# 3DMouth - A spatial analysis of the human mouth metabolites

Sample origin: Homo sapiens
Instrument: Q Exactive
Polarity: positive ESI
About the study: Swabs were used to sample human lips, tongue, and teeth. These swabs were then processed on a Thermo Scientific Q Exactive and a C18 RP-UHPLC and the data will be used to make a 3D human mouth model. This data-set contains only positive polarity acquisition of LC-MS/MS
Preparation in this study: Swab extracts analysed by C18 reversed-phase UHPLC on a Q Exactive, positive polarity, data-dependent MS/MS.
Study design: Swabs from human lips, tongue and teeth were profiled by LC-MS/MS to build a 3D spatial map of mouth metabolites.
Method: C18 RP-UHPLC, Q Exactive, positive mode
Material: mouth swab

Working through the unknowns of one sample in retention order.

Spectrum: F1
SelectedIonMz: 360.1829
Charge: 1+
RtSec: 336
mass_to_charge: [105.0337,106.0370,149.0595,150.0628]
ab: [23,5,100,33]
assignment: ["C7H5O+",null,"C9H9O2+",null]
Annotation: Best ion formula, uncertain: C20H26NO5+. Estimated probability 0.53.

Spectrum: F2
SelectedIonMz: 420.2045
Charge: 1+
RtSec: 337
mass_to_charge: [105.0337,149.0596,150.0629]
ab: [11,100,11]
assignment: ["C7H5O+ benzoyl","C9H9O2+ (piece *CCOC(=O)c1ccccc1)",null]
Annotation: [M+NH4]+ of C22H26O7, probably 2-[2-[2-(2-benzoyloxyethoxy)ethoxy]ethoxy]ethyl benzoate, O=C(OCCOCCOCCOCCOC(=O)c1ccccc1)c1ccccc1. Estimated probability 0.77.
Possible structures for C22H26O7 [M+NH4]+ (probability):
  2-[2-[2-(2-benzoyloxyethoxy)ethoxy]ethoxy]ethyl benzoate, O=C(OCCOCCOCCOCCOC(=O)c1ccccc1)c1ccccc1, p=0.77
  none of these, p=0.23

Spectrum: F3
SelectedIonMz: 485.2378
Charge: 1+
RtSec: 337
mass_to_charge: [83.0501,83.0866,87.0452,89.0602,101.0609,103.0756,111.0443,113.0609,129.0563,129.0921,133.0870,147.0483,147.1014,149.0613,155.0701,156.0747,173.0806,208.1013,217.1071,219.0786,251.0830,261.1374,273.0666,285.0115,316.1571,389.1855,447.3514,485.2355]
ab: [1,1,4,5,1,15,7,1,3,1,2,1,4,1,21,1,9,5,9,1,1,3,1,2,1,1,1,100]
assignment: ["C5H7O+","C6H11+","C4H7O2+","C4H9O2+","C5H9O2+","C5H11O2+","C6H7O2+","C6H9O2+","C6H9O3+","C7H13O2+",null,null,"C7H15O3+","C9H9O2+",null,null,"C8H13O4+",null,"C10H17O5+",null,null,null,null,null,null,null,null,"C24H37O10+ precursor"]
Annotation: Best ion formula, uncertain: C24H37O10+. The call may need more than this one scan. Estimated probability 0.59.

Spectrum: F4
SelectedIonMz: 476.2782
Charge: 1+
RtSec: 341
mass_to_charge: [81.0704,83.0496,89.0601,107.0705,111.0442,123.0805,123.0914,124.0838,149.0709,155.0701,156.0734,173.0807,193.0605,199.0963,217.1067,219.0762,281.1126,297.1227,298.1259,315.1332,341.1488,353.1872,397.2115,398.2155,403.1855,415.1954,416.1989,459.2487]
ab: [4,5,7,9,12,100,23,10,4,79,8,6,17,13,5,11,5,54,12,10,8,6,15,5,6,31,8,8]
assignment: ["C6H9+","C5H7O+",null,"C4H11O3+","C6H7O2+","C8H11O+","C7H11N2+",null,"C8H9N2O+",null,null,"C8H13O4+","C9H9N2O3+","C10H15O4+","C10H17O5+","C11H11N2O3+","C13H17N2O5+",null,null,"C17H19N2O4+",null,null,"C23H29N2O4+ (loss of C2H9NO2)",null,"C21H27N2O6+ (loss of C4H11N)",null,null,"C25H35N2O6+ (loss of NH3)"]
Annotation: Best ion formula, uncertain: C25H38N3O6+. Another ion of the same compound would help confirm this. Estimated probability 0.68.

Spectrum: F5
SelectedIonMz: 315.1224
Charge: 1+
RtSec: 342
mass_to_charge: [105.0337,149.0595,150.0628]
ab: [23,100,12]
assignment: ["C7H5O+ benzoyl","C9H9O2+ (piece *CCOC(=O)c1ccccc1)",null]
Annotation: [M+H]+ of C18H18O5, probably Diethylene glycol dibenzoate, O=C(OCCOCCOC(=O)c1ccccc1)c1ccccc1. Estimated probability 0.84.
Possible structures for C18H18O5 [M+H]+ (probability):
  Diethylene glycol dibenzoate, O=C(OCCOCCOC(=O)c1ccccc1)c1ccccc1, p=0.84
  none of these, p=0.16

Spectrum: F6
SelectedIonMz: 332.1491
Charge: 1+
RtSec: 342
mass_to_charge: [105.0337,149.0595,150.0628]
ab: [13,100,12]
assignment: ["C7H5O+ benzoyl","C9H9O2+ (piece *CCOC(=O)c1ccccc1)",null]
Annotation: [M+NH4]+ of C18H18O5, probably Diethylene glycol dibenzoate, O=C(OCCOCCOC(=O)c1ccccc1)c1ccccc1. Class: Benzene and substituted derivatives. Estimated probability 0.76.
Possible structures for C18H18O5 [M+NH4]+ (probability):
  Diethylene glycol dibenzoate, O=C(OCCOCCOC(=O)c1ccccc1)c1ccccc1, p=0.76
  none of these, p=0.24

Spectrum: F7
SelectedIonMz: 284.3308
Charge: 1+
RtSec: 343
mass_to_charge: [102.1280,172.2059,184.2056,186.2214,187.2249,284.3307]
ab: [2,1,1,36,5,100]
assignment: ["C6H16N+",null,null,"C12H28N+ (loss of C7H14)",null,"C19H42N+ precursor"]
Annotation: Best ion formula, uncertain: C19H42N+. Estimated probability 0.77.

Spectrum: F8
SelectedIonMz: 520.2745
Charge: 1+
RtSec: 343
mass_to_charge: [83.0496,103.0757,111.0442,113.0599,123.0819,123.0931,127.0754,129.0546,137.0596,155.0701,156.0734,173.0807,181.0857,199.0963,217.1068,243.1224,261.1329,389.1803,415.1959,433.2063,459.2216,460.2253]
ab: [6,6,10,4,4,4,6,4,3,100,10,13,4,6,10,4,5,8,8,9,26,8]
assignment: ["C5H7O+","C5H11O2+","C6H7O2+","C6H9O2+","C8H11O+",null,"C7H11O2+",null,null,null,null,"C8H13O4+",null,"C10H15O4+","C10H17O5+",null,"C12H21O6+","C18H29O9+","C20H31O9+","C20H33O10+ (loss of C4H9NO)","C22H35O10+ (loss of C2H7NO)",null]
Annotation: Likely formula C24H38O11 ([M+NH4]+, ion C24H42NO11+). Estimated probability 0.86.

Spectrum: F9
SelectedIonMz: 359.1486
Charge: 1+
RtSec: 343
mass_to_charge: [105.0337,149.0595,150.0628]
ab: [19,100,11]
assignment: ["C7H5O+ benzoyl","C9H9O2+ (piece *CCOC(=O)c1ccccc1)",null]
Annotation: [M+H]+ of C20H22O6, probably Triethylene glycol dibenzoate, O=C(OCCOCCOCCOC(=O)c1ccccc1)c1ccccc1. Estimated probability 0.89.
Possible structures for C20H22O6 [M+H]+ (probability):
  Triethylene glycol dibenzoate, O=C(OCCOCCOCCOC(=O)c1ccccc1)c1ccccc1, p=0.89
  none of these, p=0.11

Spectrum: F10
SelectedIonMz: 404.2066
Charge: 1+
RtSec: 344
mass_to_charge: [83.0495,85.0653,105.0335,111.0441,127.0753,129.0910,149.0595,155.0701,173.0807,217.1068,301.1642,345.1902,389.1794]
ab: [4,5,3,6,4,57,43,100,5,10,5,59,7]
assignment: [null,"C5H9O+",null,"C6H7O2+","C7H11O2+","C7H13O2+","C9H9O2+",null,"C8H13O4+","C10H17O5+","C15H25O6+",null,null]
Annotation: Likely formula C22H26O6 ([M+NH4]+, ion C22H30NO6+). Estimated probability 0.79.
Possible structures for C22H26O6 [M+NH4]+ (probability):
  O=C(OCCOCCCCOCCOC(=O)c1ccccc1)c1ccccc1 (in silico), p=0.14
  none of these, p=0.86

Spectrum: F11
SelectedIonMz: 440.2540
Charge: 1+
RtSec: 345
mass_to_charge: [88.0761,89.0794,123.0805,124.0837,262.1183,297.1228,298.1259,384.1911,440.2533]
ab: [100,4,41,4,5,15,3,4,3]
assignment: ["C4H10NO+",null,"C8H11O+",null,"C13H16N3O3+","C17H17N2O3+",null,"C21H26N3O4+ (loss of C4H8)","C25H34N3O4+ precursor"]
Annotation: Best ion formula, uncertain: C25H34N3O4+. Estimated probability 0.82.

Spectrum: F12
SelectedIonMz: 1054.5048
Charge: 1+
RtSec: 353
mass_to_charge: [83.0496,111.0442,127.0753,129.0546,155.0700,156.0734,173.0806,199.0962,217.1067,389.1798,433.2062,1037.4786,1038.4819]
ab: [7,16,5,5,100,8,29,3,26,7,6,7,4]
assignment: ["C5H7O+","C6H7O2+","C7H11O2+","C6H9O3+",null,null,"C8H13O4+",null,"C10H17O5+","C18H29O9+","C20H33O10+","C48H77O24+ (loss of NH3)","C47H76NO24+ (loss of CH4)"]
Annotation: Best ion formula, uncertain: C48H80NO24+. Estimated probability 0.69.

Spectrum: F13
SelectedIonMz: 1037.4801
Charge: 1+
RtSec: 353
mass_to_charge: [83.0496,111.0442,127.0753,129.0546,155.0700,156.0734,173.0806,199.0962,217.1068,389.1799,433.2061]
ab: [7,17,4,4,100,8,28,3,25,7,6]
assignment: ["C5H7O+","C6H7O2+","C7H11O2+","C6H9O3+",null,null,"C8H13O4+",null,"C10H17O5+","C18H29O9+",null]
Annotation: Best ion formula, uncertain: C48H77O24+. Estimated probability 0.85.

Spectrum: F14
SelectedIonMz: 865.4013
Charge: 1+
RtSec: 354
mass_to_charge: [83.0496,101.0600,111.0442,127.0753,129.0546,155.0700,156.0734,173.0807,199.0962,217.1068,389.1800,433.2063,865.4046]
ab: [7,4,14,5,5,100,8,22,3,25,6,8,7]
assignment: ["C5H7O+",null,"C6H7O2+","C7H11O2+","C6H9O3+",null,null,"C8H13O4+",null,"C10H17O5+","C18H29O9+","C20H33O10+","C40H65O20+ precursor"]
Annotation: Best ion formula, uncertain: C40H65O20+. Estimated probability 0.81.

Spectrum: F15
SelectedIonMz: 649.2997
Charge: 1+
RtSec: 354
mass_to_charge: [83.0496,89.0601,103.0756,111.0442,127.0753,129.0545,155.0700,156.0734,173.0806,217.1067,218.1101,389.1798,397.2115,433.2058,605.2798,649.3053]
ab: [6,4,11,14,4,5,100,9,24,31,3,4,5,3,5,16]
assignment: ["C5H7O+","C4H9O2+","C5H11O2+","C6H7O2+","C7H11O2+","C6H9O3+",null,null,"C8H13O4+","C10H17O5+",null,"C18H29O9+","C17H33O10+",null,"C28H45O14+ (loss of C2H4O)","C30H49O15+ precursor"]
Annotation: Best ion formula, uncertain: C30H49O15+. Estimated probability 0.66.
Possible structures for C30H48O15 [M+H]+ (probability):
  O=C1CCCCC(=O)OCCOCCOC(=O)CCCCC(=O)OCCOCCOC(=O)CCCCC(=O)OCCOCCO1 (in silico), p=0.22
  none of these, p=0.78
